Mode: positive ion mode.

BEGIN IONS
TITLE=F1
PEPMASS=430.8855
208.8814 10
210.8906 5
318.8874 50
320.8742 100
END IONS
Likely inorganic or metal-containing ion. A better scan would help confirm this. Elutes at 0.1 min.

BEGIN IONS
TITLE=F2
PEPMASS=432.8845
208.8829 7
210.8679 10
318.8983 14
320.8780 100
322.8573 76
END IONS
Likely inorganic or metal-containing ion. A better scan would help confirm this. Elutes at 0.1 min.

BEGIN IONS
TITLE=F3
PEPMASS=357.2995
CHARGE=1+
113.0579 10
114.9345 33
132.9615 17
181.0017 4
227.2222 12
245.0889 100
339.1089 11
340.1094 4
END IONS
Ion formula C21H41O4+; adduct and structure open. A better scan would help confirm this. Some main peaks are unassigned, so the spectrum may be mixed. Elutes at 0.1 min.

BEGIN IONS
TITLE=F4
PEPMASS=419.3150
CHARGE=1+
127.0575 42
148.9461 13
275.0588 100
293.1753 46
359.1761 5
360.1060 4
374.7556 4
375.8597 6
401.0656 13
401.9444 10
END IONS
Tentative composition C26H43O4+. A better scan would help confirm this. Some main peaks are unassigned, so the spectrum may be mixed. Elutes at 0.2 min.

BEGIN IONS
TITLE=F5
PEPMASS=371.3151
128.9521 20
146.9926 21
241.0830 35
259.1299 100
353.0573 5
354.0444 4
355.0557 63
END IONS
Ion formula C22H43O4+; adduct and structure open. A better scan would help confirm this. Some main peaks are unassigned, so the spectrum may be mixed. Elutes at 0.2 min.

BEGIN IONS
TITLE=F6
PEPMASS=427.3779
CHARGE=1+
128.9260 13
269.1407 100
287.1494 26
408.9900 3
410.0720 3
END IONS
Ion formula C26H51O4+; adduct and structure open. A better scan would help confirm this. Some main peaks are unassigned, so the spectrum may be mixed. Elutes at 0.3 min.

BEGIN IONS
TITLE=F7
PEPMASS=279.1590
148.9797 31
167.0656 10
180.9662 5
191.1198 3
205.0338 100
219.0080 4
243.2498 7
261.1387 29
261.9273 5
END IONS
Ion formula C16H23O4+; adduct and structure open. A better scan would help confirm this. Some main peaks are unassigned, so the spectrum may be mixed. Elutes at 0.3 min.

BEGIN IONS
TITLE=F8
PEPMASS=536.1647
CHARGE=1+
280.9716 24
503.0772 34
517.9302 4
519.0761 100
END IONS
Likely siloxane background ion. A better scan would help confirm this. Elutes at 0.3 min.

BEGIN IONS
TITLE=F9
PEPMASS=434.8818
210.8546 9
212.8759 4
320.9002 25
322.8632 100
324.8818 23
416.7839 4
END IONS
Likely inorganic or metal-containing ion. Elutes at 0.4 min.

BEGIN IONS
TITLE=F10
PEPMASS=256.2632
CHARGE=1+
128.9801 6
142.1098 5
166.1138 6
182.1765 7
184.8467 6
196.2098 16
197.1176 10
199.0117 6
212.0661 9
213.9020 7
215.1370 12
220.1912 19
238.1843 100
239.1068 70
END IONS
Tentative composition C16H34NO+. Some main peaks are unassigned, so the spectrum may be mixed. Elutes at 0.4 min.

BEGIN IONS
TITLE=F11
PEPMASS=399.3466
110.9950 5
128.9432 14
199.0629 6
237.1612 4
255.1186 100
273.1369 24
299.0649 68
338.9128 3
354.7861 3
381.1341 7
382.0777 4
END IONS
Ion formula C24H47O4+; adduct and structure open. A better scan would help confirm this. Some main peaks are unassigned, so the spectrum may be mixed. Elutes at 0.5 min.

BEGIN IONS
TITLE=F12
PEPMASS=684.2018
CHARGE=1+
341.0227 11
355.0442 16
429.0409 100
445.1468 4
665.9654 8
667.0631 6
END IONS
Likely siloxane background ion. A better scan would help confirm this. Elutes at 0.5 min.

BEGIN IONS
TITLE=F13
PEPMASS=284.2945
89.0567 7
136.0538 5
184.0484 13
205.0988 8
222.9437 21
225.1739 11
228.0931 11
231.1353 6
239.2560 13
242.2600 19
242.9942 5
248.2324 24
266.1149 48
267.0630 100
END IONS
Tentative composition C18H38NO+. Some main peaks are unassigned, so the spectrum may be mixed. Elutes at 0.5 min.

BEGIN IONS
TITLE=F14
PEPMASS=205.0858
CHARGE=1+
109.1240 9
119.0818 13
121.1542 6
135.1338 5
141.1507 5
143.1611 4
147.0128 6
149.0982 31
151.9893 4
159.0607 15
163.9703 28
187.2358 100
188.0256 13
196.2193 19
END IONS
Tentative composition C12H13O3+. A better scan would help confirm this. Some main peaks are unassigned, so the spectrum may be mixed. Elutes at 0.6 min.

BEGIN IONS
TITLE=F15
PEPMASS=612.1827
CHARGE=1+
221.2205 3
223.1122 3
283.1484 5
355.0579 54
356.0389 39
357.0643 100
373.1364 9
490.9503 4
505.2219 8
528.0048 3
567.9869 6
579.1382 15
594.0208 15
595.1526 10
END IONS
Formula candidates: C29H30N3O12+ 0.30. Elutes at 0.7 min.

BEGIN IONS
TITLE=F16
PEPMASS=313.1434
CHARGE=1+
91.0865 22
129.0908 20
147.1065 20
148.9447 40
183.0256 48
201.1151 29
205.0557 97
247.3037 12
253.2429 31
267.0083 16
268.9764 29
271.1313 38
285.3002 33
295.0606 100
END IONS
Tentative composition C19H21O4+. A better scan would help confirm this. Some main peaks are unassigned, so the spectrum may be mixed. Elutes at 0.8 min.

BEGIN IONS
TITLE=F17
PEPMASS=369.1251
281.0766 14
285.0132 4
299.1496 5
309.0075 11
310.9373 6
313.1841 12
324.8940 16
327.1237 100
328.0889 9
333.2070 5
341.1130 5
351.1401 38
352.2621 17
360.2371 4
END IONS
Tentative composition C21H22O4P+. A better scan would help confirm this. Some main peaks are unassigned, so the spectrum may be mixed. Elutes at 0.9 min.

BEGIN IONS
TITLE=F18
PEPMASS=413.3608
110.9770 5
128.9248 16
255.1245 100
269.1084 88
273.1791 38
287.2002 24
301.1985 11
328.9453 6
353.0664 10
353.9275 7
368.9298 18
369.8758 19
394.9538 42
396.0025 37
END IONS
Tentative composition C25H49O4+. A better scan would help confirm this. Some main peaks are unassigned, so the spectrum may be mixed. Elutes at 1.0 min.

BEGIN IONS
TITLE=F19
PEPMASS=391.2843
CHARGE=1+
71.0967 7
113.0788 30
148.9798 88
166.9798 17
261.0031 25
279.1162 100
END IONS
Tentative composition C24H39O4+. A better scan would help confirm this. Some main peaks are unassigned, so the spectrum may be mixed. Elutes at 1.2 min.

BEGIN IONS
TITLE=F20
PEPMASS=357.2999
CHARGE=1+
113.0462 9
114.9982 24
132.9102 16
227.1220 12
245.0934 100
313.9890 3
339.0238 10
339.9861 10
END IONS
Ion formula C21H41O4+; adduct and structure open. A better scan would help confirm this. Some main peaks are unassigned, so the spectrum may be mixed. Elutes at 1.2 min.

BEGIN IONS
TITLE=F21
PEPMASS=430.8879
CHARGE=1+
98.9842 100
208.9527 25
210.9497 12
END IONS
Likely inorganic or metal-containing ion. Elutes at 1.2 min.

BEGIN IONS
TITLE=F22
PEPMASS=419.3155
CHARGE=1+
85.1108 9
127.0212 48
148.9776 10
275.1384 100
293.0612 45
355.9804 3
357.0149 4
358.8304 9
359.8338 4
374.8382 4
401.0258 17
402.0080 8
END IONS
Tentative composition C26H43O4+. A better scan would help confirm this. Some main peaks are unassigned, so the spectrum may be mixed. Elutes at 1.2 min.

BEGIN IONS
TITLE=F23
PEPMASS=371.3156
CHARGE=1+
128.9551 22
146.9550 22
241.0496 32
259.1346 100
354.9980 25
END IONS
Ion formula C22H43O4+; adduct and structure open. A better scan would help confirm this. Some main peaks are unassigned, so the spectrum may be mixed. Elutes at 1.3 min.

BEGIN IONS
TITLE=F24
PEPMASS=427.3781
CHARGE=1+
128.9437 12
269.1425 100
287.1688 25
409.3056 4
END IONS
Ion formula C26H51O4+; adduct and structure open. A better scan would help confirm this. Some main peaks are unassigned, so the spectrum may be mixed. Elutes at 1.3 min.

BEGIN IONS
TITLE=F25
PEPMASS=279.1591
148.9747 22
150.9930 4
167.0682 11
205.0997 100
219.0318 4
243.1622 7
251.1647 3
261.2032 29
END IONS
Ion formula C16H23O4+; adduct and structure open. A better scan would help confirm this. Elutes at 1.4 min.

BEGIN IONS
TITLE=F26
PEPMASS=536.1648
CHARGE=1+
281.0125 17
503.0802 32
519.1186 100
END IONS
Likely siloxane background ion. A better scan would help confirm this. Elutes at 1.4 min.

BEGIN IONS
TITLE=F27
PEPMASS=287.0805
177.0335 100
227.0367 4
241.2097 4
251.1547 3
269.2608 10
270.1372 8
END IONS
Formula candidates: C10H15N4O4S+ 0.21; C18H11N2O2+ 0.11. Elutes at 1.5 min.

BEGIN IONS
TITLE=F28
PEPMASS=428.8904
98.9841 100
149.0444 4
208.9526 53 C3H8Cl2O4P+
318.9214 10
341.0165 7
359.0276 10
END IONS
Likely Tris(1,3-dichloro-2-propyl) phosphate, O=P(OC(CCl)CCl)(OC(CCl)CCl)OC(CCl)CCl or a close isomer (C9H15Cl6O4P, [M+H]+). Class: Organic phosphoric acids and derivatives. Elutes at 1.5 min.
Possible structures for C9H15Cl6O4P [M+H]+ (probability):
Tris(1,3-dichloro-2-propyl) phosphate, O=P(OC(CCl)CCl)(OC(CCl)CCl)OC(CCl)CCl: 0.40
not listed: 0.60

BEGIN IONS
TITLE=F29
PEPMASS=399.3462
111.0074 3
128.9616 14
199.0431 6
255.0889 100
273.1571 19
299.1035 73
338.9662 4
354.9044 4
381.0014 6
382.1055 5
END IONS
Tentative composition C24H47O4+. A better scan would help confirm this. Some main peaks are unassigned, so the spectrum may be mixed. Elutes at 1.5 min.

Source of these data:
Organism or sample type: Homo sapiens
Mass spectrometer: LTQ Orbitrap Velos
Time: 36 h
Treatment: pandemic H1N1 influenza virus (Cal04)
Material: cultured lung cells, lipid extract
Strain: Calu-3
Method: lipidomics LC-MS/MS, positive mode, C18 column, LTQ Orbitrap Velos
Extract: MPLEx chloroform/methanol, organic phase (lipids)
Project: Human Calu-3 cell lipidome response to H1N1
Keywords: omics, lipidomics, H7N9
